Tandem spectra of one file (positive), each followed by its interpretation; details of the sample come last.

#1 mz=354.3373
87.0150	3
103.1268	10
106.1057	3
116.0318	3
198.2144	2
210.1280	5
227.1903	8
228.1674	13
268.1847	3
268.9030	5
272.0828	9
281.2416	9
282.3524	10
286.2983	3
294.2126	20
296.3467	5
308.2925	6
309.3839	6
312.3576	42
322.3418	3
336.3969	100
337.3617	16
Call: Best ion formula, uncertain: C22H44NO2+. This scan alone may not settle the call. Some main peaks are unassigned, so the spectrum may be mixed. RT 1850 s.

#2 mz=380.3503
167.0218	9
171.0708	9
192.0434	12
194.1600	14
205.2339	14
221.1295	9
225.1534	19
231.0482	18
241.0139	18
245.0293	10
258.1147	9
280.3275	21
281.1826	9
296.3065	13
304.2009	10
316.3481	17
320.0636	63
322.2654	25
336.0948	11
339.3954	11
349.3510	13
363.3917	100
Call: Composition C22H47NNaO2+; not identified further. Another ion of the same compound would help confirm this. Some main peaks are unassigned, so the spectrum may be mixed. RT 1846 s.

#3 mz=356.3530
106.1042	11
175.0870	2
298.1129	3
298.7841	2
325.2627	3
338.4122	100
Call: Best ion formula, uncertain: C22H46NO2+. Some main peaks are unassigned, so the spectrum may be mixed. RT 1847 s.

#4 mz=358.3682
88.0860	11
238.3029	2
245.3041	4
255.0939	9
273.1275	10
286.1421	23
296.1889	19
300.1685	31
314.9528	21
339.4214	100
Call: Best ion formula, uncertain: C22H48NO2+. RT 1857 s.

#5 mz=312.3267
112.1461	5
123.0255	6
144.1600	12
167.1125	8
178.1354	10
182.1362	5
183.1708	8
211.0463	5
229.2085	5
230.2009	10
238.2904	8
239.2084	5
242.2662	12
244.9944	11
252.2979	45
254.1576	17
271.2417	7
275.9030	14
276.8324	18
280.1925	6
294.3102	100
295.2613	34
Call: Best ion formula, uncertain: C20H42NO+. This scan alone may not settle the call. Some main peaks are unassigned, so the spectrum may be mixed. RT 1851 s.

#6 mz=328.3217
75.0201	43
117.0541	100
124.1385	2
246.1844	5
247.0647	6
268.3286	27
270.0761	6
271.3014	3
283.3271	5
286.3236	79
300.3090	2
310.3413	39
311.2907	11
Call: Best ion formula, uncertain: C20H42NO2+. Some main peaks are unassigned, so the spectrum may be mixed. RT 1859 s.

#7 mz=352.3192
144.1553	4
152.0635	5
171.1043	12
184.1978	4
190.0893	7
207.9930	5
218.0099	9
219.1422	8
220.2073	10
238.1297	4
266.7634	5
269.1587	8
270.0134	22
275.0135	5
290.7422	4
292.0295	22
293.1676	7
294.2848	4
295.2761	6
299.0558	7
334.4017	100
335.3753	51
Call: Best ion formula, uncertain: C20H43NNaO2+. Another ion of the same compound would help confirm this. Some main peaks are unassigned, so the spectrum may be mixed. RT 1852 s.

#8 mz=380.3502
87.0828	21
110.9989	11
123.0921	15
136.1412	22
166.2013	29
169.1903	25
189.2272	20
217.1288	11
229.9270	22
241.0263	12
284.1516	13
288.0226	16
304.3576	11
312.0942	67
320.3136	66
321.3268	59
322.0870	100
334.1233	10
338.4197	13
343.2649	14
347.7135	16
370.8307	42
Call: Best ion formula, uncertain: C22H47NNaO2+. Another ion of the same compound would help confirm this. Some main peaks are unassigned, so the spectrum may be mixed. RT 1856 s.

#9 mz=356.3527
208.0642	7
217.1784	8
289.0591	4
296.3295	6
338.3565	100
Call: Composition C22H46NO2+; not identified further. Some main peaks are unassigned, so the spectrum may be mixed. RT 1856 s.

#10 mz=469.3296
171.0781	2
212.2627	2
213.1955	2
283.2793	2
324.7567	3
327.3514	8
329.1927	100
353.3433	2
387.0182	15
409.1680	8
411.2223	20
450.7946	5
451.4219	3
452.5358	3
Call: Best ion formula, uncertain: C28H46NaO4+. This scan alone may not settle the call. Some main peaks are unassigned, so the spectrum may be mixed. RT 1849 s.

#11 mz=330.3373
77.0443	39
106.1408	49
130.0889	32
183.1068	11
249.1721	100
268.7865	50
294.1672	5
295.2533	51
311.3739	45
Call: Best ion formula, uncertain: C20H44NO2+. Some main peaks are unassigned, so the spectrum may be mixed. RT 1848 s.

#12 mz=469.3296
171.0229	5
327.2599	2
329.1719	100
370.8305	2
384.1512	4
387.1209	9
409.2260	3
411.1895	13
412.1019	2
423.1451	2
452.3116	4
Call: Best ion formula, uncertain: C28H46NaO4+. RT 1858 s.

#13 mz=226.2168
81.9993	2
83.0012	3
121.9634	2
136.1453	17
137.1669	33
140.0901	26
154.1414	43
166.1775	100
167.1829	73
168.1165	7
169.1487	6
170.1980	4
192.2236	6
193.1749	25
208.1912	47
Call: Best ion formula, uncertain: C14H28NO+. This scan alone may not settle the call. Some main peaks are unassigned, so the spectrum may be mixed. RT 1855 s.

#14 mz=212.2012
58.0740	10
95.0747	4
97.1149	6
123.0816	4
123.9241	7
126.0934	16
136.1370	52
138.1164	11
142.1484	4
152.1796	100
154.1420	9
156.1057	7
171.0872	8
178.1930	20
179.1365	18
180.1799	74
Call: Best ion formula, uncertain: C13H26NO+. This scan alone may not settle the call. Some main peaks are unassigned, so the spectrum may be mixed. RT 1852 s.

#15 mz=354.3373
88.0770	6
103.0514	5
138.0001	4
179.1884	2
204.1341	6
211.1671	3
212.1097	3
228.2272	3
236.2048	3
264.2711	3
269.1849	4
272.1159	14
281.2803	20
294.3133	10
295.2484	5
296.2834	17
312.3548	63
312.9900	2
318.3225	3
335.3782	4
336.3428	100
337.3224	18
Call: Best ion formula, uncertain: C22H44NO2+. This scan alone may not settle the call. Some main peaks are unassigned, so the spectrum may be mixed. RT 1859 s.

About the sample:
Sample origin: Homo sapiens
Mass spectrometer: LTQ Orbitrap Velos
Time: 48 h
Material: cells
Strain: HEK293T
Treatment: viral protein ORF3a plasmid
Title: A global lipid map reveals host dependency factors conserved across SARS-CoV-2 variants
